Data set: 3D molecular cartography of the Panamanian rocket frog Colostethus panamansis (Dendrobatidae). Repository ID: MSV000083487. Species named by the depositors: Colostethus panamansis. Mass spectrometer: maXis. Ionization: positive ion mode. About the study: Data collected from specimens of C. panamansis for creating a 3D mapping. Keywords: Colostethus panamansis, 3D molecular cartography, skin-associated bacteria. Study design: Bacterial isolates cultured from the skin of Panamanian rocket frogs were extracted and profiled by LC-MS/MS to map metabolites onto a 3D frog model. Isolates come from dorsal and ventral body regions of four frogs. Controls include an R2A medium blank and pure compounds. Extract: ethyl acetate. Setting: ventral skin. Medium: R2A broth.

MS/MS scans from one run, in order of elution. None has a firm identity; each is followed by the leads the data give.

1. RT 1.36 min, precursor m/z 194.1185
(100.0772, 29) [C5H10NO+ (C6H6O lost)] (100.9848, 7) (105.0691, 9) [C8H9+ (C3H7NO2 lost)] (105.9313, 6) (107.0505, 57) [C7H7O+ (C4H9NO lost)] (108.0590, 7) (117.0589, 7) (121.9643, 6) (122.9773, 4) (124.0751, 5) [C7H10NO+ (C4H6O lost)] (127.9894, 6) (135.0454, 100) [C8H7O2+ (C3H9N lost)] (136.0471, 15) (138.9537, 7) (141.1046, 5) (150.0223, 7) (157.9429, 5) (158.9668, 5) (163.9436, 7) (167.0003, 4) (168.9647, 4) (174.9879, 5) (175.0902, 5) (176.0739, 6)
-> Likely formula C11H15NO2 ([M+H]+, ion C11H16NO2+). A better scan would help confirm this.

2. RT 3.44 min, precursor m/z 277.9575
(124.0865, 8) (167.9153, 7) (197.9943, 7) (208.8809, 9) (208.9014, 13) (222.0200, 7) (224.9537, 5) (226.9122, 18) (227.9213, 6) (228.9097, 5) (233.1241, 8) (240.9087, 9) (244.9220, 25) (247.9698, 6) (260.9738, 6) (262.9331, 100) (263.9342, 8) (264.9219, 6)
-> Reads as inorganic or metal-containing ion.

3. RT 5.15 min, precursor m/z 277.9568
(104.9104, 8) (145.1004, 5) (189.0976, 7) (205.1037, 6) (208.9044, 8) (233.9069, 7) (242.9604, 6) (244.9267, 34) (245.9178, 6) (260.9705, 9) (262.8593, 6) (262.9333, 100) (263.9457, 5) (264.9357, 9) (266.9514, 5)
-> Reads as inorganic or metal-containing ion.

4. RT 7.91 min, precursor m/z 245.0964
(125.0709, 24) [C6H9N2O+] (126.0738, 3) (153.1031, 7) [C8H13N2O+ (C2H4O2S lost)] (181.0975, 100) [C9H13N2O2+ (CH4OS lost)] (182.1008, 20)
-> Tentatively Cyclo(L-Pro-OMet), C[S+]([O-])CCC1NC(=O)C2CCCN2C1=O or a related isomer (C10H16N2O3S, [M+H]+). Class: Carboxylic acids and derivatives.
Candidates for C10H16N2O3S [M+H]+, with the chance of each: 0.63 Cyclo(L-Pro-OMet), C[S+]([O-])CCC1NC(=O)C2CCCN2C1=O | 0.37 other

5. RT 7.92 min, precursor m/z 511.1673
(121.0738, 8) (136.0779, 6) (145.0614, 5) (156.0723, 7) (165.0698, 6) (175.1183, 6) [C6H15N4O2+] (176.0568, 10) (177.0558, 7) [C10H9O3+] (194.0704, 8) (194.1158, 6) (196.1047, 5) [C7H15N3NaO2+] (203.0790, 22) (204.0793, 14) (206.9607, 7) (208.1452, 5) [C11H18N3O+] (214.0863, 8) (230.1114, 5) (237.0545, 6) (246.1375, 7) (255.1375, 8) (267.0768, 100) (268.0326, 9) (268.0775, 12) (269.0731, 9) (282.1652, 6) (283.0965, 6) (301.0659, 8) (305.2019, 6) (311.1483, 6) (350.0637, 8) (366.1790, 6) (375.1651, 6) (431.0806, 9) (441.2673, 8) (465.1513, 6) (503.9341, 6)
-> Tentatively Cyclo(L-Pro-OMet), C[S+]([O-])CCC1NC(=O)C2CCCN2C1=O or a related isomer (C10H16N2O3S, [2M+Na]+). Class: Carboxylic acids and derivatives. This ion alone may not settle the call.

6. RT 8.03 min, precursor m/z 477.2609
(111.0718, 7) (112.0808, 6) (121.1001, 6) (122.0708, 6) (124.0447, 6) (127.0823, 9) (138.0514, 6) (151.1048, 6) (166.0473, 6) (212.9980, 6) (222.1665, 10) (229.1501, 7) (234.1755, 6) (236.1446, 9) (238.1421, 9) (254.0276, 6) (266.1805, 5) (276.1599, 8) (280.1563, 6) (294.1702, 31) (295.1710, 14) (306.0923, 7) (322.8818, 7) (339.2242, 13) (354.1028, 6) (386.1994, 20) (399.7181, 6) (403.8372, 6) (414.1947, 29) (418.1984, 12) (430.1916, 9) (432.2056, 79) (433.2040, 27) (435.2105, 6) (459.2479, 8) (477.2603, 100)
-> Losses from the precursor: H2O to 459.2479, C2H7N to 432.2056, C3H9NO2 to 386.1994. No formula scored well. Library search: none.

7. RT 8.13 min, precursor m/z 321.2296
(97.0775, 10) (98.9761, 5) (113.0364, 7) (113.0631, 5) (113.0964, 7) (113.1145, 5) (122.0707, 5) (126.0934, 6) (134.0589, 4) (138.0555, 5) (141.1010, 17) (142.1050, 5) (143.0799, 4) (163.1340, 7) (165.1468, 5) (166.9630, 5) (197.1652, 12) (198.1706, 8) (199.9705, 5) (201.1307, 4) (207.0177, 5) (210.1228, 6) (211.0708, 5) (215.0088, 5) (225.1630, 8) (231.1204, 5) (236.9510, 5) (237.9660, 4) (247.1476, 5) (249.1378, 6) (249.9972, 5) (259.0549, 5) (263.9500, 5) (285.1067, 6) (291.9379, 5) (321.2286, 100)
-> By mass alone: 97.0775 C5H9N2+. Tentative formulas, best first: C15H34N2O3P+ (60% of fragment height). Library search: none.

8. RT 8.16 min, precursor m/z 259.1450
(107.0545, 6) (123.0431, 6) [C7H7O2+] (147.1135, 3) (161.1072, 3) (170.1695, 4) (172.8127, 3) (173.0728, 7) [C10H9N2O+ (C5H10O lost)] (187.0863, 25) [C11H11N2O+ (C4H8O lost)] (188.0947, 100) (188.8551, 4) (189.1028, 37) [C11H13N2O+ (C4H6O lost)] (190.1075, 15) (195.1090, 3) (197.9359, 3) (200.9825, 3) (209.0989, 5) (215.1189, 44) [C13H15N2O+ (C2H4O lost)] (216.0997, 4) (217.1213, 10) (220.0966, 4) (222.9550, 4) (227.0513, 3) (243.0135, 3) (259.1428, 77) [C15H19N2O2+ (precursor)]
-> Tentative composition C15H19N2O2+.

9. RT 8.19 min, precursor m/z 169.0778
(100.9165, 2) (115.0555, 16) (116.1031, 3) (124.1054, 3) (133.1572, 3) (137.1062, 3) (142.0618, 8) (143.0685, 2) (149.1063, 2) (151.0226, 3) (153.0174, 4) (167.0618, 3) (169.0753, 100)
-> Ion formula C11H9N2+; adduct and structure open. A better scan would help confirm this.

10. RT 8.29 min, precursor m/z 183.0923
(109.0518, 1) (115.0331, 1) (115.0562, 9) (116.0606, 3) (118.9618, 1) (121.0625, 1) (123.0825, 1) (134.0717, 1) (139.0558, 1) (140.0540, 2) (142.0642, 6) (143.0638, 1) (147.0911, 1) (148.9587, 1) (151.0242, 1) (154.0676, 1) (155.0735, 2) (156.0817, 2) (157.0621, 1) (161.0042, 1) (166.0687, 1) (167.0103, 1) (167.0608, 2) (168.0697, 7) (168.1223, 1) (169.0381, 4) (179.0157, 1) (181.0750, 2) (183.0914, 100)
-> Ion formula C12H11N2+; adduct and structure open.

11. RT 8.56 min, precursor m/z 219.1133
(102.9709, 7) (103.0610, 17) (113.0347, 10) [C4H5N2O2+] (118.0621, 8) (120.0805, 100) [C8H10N+ (C4H5NO2 lost)] (121.0836, 18) (129.0720, 6) (130.0631, 6) (145.0956, 5) (147.1019, 5) (154.9330, 5) (177.0996, 6) (183.9035, 7) (184.9485, 7) (186.9372, 7) (201.9284, 6) (203.0615, 8) (205.9189, 10)
-> Likely formula C12H14N2O2 ([M+H]+, ion C12H15N2O2+). Class: Carboxylic acids and derivatives. A better scan would help confirm this.
Candidates for C12H14N2O2 [M+H]+, with the chance of each: 0.40 Cyclo(L-Phe-Ala), CC1NC(=O)C(Cc2ccccc2)NC1=O | 0.60 other

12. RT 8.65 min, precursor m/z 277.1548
(107.0498, 67) [C7H7O+] (109.0677, 5) (112.0971, 3) (113.0295, 3) (114.0914, 11) [C6H12NO+] (119.0504, 13) [C8H7O+] (120.0554, 3) (121.0655, 8) [C8H9O+] (122.1041, 3) (126.0920, 4) [C7H12NO+] (136.0760, 100) [C8H10NO+] (137.0783, 4) (138.0781, 3) (146.0555, 4) (147.0414, 3) (147.0698, 3) (171.1137, 23) [C8H15N2O2+] (172.1190, 5) (185.1108, 3) (188.0746, 3) (193.0835, 3) (204.1409, 33) (205.1466, 5) (215.9006, 3) (232.0288, 3) (232.1297, 9) (233.1301, 6) [C13H17N2O2+ (C2H4O lost)] (236.0794, 3) (244.9187, 3) (249.1566, 3) (258.9742, 5) (259.1801, 2) (262.9355, 8) (274.0939, 4) (275.1765, 3) (277.1551, 4) [C15H21N2O3+ (precursor)]
-> Likely Cyclo(Tyr-Leu), CC(C)CC1NC(=O)C(Cc2ccc(O)cc2)NC1=O or a close isomer (C15H20N2O3, [M+H]+). Class: Carboxylic acids and derivatives.
Candidates for C15H20N2O3 [M+H]+, with the chance of each: 0.29 Cyclo(Tyr-Leu), CC(C)CC1NC(=O)C(Cc2ccc(O)cc2)NC1=O | 0.16 CCC(C)C1NC(=O)C(Cc2ccc(O)cc2)NC1=O | 0.55 other

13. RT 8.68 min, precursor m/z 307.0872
(96.0697, 12) (112.0741, 10) (120.0473, 35) [C4H10NOS+] (123.0798, 30) [C8H11O+] (124.0870, 53) [C6H10N3+] (136.0417, 9) [C4H10NO2S+] (137.0371, 7) (139.0775, 7) (150.1129, 7) (153.0400, 7) [C5H5N4O2+] (157.0909, 8) (174.0902, 7) [C11H12NO+] (175.1237, 9) [C11H15N2+] (183.0536, 8) (184.0063, 40) [C7H6NO3S+] (185.0099, 19) (186.0415, 14) (187.0759, 8) (193.0970, 7) [C10H13N2O2+] (204.0449, 70) [C6H10N3O3S+] (206.0451, 7) (213.1147, 15) [C12H13N4+ (CH2O3S lost)] (216.9780, 8) (222.1143, 7) (223.0263, 8) [C8H7N4O2S+ (C5H8O lost)] (237.1403, 7) (241.1069, 74) [C13H13N4O+ (H2O2S lost)] (242.1110, 15) (252.9265, 10) (253.0530, 7) [C13H9N4S+ (3 H2O lost)] (256.9957, 8) (262.1219, 7) (287.0744, 7) (288.1416, 7) (292.9725, 8) (307.0852, 100) [C13H15N4O3S+ (precursor)]
-> Likely formula C13H14N4O3S ([M+H]+, ion C13H15N4O3S+). Class: Benzene and substituted derivatives.
Candidates for C13H14N4O3S [M+H]+, with the chance of each: 0.18 Cc1cc(C)nc(NS(=O)(=O)c2ccc(NC=O)cc2)n1 | 0.18 formylsulfamethin, Cc1cc(NS(=O)(=O)c2ccc(NC=O)cc2)nc(C)n1 | 0.09 C=Nc1ccc(S(=O)(=O)Nc2nc(C)cc(C)n2)cc1O (in silico) | 0.03 4-[(4,6-dimethylpyrimidin-2-yl)sulfamoyl]benzamide, Cc1cc(C)nc(NS(=O)(=O)c2ccc(C(N)=O)cc2)n1 | 0.52 other

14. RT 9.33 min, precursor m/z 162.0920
(103.0546, 7) [C8H7+ (C2H5NO lost)] (115.0540, 30) [C9H7+ (CH5NO lost)] (116.0612, 8) (117.0673, 26) (118.0679, 4) (127.0547, 6) [C10H7+ (H2O + NH3 lost)] (128.0511, 7) [C9H6N+ (CH6O lost)] (130.0665, 15) [C9H8N+ indolylmethyl (quinolinium)] (131.0681, 2) (142.0665, 5) (143.0732, 72) (144.0807, 100) [C10H10N+ (H2O lost)] (145.0663, 6) [C10H9O+ (NH3 lost)] (145.0832, 18) (146.0604, 3) (155.0600, 3)
-> Likely Indole-3-ethanol, OCCc1c[nH]c2ccccc12 (C10H11NO, [M+H]+). Class: Indoles and derivatives.
Candidates for C10H11NO [M+H]+, with the chance of each: 0.76 Indole-3-ethanol, OCCc1c[nH]c2ccccc12 | 0.24 other

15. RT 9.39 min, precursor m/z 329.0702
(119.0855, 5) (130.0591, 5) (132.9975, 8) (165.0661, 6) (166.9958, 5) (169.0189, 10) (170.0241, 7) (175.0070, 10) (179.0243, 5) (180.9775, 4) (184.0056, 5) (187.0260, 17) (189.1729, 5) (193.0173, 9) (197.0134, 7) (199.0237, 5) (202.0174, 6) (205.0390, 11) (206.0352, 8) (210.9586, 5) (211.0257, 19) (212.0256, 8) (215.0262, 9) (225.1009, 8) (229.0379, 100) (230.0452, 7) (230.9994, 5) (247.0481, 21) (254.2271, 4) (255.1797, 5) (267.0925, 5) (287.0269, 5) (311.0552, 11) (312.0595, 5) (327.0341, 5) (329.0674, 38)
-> Tentative formulas, best first: C15H13N4O3S+ (95% of fragment height). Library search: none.
